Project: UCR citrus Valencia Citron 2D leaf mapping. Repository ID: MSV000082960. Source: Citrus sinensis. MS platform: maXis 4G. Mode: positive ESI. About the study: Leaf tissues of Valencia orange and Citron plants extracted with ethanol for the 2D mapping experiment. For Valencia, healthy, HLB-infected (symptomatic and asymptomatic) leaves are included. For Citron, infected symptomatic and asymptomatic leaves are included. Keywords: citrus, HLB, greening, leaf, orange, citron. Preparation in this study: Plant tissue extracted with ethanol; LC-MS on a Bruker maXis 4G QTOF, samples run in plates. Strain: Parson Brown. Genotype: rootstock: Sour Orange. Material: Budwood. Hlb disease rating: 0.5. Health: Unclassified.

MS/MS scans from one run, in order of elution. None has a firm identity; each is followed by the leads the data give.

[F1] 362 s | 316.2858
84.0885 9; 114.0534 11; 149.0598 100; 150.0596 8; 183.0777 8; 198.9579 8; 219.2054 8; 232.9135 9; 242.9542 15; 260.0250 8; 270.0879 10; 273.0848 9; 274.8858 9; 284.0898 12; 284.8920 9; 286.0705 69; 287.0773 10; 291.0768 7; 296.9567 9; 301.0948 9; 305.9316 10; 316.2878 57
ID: Ion formula probably C18H38NO3+. A better scan would help confirm this.

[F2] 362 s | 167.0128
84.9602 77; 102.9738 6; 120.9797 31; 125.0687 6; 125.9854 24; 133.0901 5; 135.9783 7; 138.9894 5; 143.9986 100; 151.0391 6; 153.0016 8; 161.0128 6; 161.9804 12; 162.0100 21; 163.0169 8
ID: Reads as calcium adduct ion (CaC5H7N2O2+). (p = 0.86)

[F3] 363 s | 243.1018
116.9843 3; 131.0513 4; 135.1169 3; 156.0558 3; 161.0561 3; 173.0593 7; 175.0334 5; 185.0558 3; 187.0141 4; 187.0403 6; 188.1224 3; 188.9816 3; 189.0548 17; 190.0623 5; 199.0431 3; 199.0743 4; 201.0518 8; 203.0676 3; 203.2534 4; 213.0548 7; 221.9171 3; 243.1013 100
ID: Main product ions: 213.0548 C13H9O3+, 189.0548 C11H9O3+. Composition C15H15O3+; not identified further.

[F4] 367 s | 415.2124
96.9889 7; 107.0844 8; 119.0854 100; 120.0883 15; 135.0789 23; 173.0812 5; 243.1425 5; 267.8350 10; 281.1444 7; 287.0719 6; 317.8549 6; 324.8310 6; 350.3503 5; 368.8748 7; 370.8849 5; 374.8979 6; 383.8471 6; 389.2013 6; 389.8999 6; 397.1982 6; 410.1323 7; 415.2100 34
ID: Assigned ions: 135.0789 C9H11O+, 119.0854 C9H11+. Ion C24H31O6+, likely [M+H]+ of C24H30O6; structure open. (p = 0.80)

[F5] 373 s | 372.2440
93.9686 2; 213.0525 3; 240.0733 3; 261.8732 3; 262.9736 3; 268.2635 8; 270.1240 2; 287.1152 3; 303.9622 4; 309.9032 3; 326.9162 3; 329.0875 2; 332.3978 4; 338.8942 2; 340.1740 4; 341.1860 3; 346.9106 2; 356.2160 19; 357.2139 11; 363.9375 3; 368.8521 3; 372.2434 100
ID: Ion formula probably C25H30N3+.

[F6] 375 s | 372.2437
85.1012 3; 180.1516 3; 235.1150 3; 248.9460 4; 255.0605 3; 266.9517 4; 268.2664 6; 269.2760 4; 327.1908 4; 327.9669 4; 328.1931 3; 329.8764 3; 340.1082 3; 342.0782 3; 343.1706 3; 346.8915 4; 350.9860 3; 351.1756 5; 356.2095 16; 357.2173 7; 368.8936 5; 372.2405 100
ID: Tentatively Gentian violet cation, CN(C)c1ccc(C(=C2C=CC(=[N+](C)C)C=C2)c2ccc(N(C)C)cc2)cc1 (C25H30N3, [M]+).

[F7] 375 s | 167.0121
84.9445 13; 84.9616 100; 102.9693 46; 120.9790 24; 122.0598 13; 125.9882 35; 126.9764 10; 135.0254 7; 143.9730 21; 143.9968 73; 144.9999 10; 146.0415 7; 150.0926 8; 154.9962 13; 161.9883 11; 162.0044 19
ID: Likely inorganic or metal-containing ion. (p = 0.80)

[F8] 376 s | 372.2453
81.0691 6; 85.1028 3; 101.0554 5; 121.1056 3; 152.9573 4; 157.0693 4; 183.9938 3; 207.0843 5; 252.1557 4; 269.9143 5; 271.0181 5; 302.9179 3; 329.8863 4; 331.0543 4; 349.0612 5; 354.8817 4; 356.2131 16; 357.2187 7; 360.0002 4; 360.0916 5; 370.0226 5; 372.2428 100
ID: Fragment formulas: 356.2131 C24H26N3+, 81.0691 C6H9+. Tentatively Gentian violet cation, CN(C)c1ccc(C(=C2C=CC(=[N+](C)C)C=C2)c2ccc(N(C)C)cc2)cc1 (C25H30N3, [M]+).

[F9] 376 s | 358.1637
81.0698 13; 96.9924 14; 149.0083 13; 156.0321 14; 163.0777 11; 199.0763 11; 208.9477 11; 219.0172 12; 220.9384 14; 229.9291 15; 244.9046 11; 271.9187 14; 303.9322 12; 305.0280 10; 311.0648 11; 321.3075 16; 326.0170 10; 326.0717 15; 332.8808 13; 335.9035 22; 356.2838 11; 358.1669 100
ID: Ion formula probably C20H24NO5+. A better scan would help confirm this. Much of the strong signal is not assigned to this ion.

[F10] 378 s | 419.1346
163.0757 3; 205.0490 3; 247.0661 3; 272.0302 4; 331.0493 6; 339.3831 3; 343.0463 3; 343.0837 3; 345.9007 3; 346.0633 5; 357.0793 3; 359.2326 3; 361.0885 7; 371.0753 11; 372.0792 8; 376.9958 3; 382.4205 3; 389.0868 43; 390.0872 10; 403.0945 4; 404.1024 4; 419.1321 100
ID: Assigned ions: 389.0868 C19H17O9+, 371.0753 C19H15O8+, 361.0885 C18H17O8+. Ion C21H23O9+, likely [M+H]+ of C21H22O9; structure open. (p = 0.85)

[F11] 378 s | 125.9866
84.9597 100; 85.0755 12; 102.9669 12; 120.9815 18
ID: Reads as calcium adduct ion (CaC3H4NO2+). A better scan would help confirm this. (p = 0.83)

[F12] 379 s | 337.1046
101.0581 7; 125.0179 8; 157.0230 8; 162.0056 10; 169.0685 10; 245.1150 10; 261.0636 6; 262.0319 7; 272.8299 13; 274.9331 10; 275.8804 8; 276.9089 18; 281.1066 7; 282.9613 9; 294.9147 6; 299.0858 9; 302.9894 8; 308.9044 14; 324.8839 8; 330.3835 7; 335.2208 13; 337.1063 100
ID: Ion formula probably C18H18NaO5+. This ion alone may not settle the call.

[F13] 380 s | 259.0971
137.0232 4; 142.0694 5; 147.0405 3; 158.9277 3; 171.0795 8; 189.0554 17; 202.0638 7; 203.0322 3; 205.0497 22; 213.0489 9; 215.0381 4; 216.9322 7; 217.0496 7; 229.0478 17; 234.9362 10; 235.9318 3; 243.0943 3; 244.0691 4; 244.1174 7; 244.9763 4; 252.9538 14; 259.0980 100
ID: Main product ions: 229.0478 C13H9O4+, 217.0496 C12H9O4+, 205.0497 C11H9O4+, 189.0554 C11H9O3+, 171.0795 C12H11O+, 137.0232 C7H5O3+. Ion C15H15O4+, likely [M+H]+ of C15H14O4; structure open.

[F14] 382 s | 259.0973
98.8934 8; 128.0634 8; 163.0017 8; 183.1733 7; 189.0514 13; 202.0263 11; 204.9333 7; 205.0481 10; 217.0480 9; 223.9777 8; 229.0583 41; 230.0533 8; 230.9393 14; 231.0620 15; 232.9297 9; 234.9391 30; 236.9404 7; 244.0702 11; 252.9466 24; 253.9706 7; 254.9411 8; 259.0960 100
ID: Composition C15H15O4+; not identified further. A better scan would help confirm this. Much of the strong signal is not assigned to this ion.

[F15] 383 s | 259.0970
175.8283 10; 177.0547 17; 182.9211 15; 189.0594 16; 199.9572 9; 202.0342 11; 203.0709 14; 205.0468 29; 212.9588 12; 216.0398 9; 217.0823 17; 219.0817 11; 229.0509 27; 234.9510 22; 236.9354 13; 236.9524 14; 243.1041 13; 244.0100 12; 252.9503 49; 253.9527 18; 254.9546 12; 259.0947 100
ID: Composition C15H15O4+; not identified further. A better scan would help confirm this. Much of the strong signal is not assigned to this ion.

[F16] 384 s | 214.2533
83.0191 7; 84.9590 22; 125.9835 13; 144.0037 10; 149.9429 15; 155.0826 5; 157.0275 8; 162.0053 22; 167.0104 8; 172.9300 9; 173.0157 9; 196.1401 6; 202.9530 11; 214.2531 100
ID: Ion formula probably C14H32N+.

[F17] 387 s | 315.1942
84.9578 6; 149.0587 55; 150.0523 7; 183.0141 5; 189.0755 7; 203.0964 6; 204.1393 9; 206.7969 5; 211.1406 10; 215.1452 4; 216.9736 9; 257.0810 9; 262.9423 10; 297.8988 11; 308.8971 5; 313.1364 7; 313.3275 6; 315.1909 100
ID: Composition C18H28NaO3+; not identified further. This ion alone may not settle the call.

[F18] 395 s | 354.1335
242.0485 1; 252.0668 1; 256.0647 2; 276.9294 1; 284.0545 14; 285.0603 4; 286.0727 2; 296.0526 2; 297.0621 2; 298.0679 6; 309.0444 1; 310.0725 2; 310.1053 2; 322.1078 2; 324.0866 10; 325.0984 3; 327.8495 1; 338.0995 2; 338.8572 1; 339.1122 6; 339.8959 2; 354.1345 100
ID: Assigned ions: 324.0866 C18H14NO5+, 322.1078 C19H16NO4+, 284.0545 C15H10NO5+. Ion formula probably C20H20NO5+. (p = 0.87)

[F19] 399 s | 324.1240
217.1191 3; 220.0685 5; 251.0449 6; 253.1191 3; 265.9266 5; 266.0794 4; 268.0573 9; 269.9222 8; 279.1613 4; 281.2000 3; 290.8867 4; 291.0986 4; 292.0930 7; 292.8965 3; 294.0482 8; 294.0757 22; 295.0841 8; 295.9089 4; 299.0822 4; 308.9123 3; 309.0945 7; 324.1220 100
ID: Peaks explained: 294.0757 C17H12NO4+, 266.0794 C16H12NO3+. Ion formula probably C19H18NO4+.

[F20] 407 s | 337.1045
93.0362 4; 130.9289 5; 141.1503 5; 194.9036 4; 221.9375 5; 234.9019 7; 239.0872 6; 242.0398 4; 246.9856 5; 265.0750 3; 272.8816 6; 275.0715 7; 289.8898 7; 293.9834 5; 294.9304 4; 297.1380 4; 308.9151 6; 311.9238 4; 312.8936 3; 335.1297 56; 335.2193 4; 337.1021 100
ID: Ion formula probably C18H18NaO5+. A better scan would help confirm this.

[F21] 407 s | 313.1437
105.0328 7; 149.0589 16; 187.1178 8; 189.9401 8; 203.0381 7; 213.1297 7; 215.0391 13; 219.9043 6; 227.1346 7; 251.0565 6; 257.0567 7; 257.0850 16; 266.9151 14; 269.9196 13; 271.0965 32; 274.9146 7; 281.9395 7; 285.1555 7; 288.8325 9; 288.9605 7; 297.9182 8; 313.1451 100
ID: Fragments: 271.0965 C16H15O4+, 149.0589 C9H9O2+, 105.0328 C7H5O+. Ion formula probably C19H21O4+.

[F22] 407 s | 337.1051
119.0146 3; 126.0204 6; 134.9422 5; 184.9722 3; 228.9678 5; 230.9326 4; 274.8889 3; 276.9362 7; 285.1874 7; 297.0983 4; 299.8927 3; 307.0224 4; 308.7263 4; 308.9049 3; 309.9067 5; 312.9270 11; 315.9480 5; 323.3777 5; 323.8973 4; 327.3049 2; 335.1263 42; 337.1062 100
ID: Ion formula probably C20H17O5+. A better scan would help confirm this.
